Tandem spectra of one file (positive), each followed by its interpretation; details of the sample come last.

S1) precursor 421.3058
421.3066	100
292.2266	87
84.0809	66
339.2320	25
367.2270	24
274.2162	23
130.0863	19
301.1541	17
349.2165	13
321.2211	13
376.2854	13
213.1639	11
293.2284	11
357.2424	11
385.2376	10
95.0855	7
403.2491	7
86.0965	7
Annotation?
Tentative composition C24H41N2O4+. RT 3.9 min.
Assigned peaks: 84.0809 C5H10N+; 86.0965 C5H12N+; 95.0855 C7H11+; 130.0863 C6H12NO2+; 213.1639 C16H21+; 274.2162 C18H28NO+; 292.2266 C18H30NO2+; 321.2211 C23H29O+; 339.2320 C23H31O2+ (loss of CH10N2O2); 357.2424 C23H33O3+ (loss of CH8N2O); 376.2854 C23H38NO3+ (loss of CH3NO); 421.3066 C24H41N2O4+ (precursor)

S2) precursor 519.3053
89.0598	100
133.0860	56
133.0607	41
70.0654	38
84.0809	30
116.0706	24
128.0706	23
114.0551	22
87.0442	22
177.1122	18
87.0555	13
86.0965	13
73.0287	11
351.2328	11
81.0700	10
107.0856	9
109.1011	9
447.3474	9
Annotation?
Candidate ion formulas, none certain: C28H43N2O7+ (94% of fragment height). The first would be C28H42N2O7 as [M+H]+. Assuming C28H43N2O7+: peaks explained: 351.2328 C24H31O2+, 133.0607 C4H9N2O3+, 128.0706 C6H10NO2+, 116.0706 C5H10NO2+, 114.0551 C5H8NO2+, 109.1011 C8H13+, 107.0856 C8H11+, 87.0555 C3H7N2O+, 87.0442 C4H7O2+, 86.0965 C5H12N+, 84.0809 C5H10N+, 81.0700 C6H9+, 73.0287 C3H5O2+, 70.0654 C4H8N+. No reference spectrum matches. RT 3.9 min.

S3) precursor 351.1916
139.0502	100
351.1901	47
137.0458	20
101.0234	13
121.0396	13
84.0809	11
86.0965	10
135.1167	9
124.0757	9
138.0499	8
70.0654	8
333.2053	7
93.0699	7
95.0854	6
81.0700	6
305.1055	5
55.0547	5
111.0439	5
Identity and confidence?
Tentative composition C19H23N6O+. The call may need more than this one scan. RT 3.9 min.

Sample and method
Sample origin: Homo sapiens
Acquired on: Q Exactive
Study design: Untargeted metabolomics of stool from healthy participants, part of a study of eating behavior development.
Run details: clinical group: healthy; extract: ethanol-water (9:1); material: stool; method: C18 RP-UHPLC, Q Exactive, positive mode
Dataset: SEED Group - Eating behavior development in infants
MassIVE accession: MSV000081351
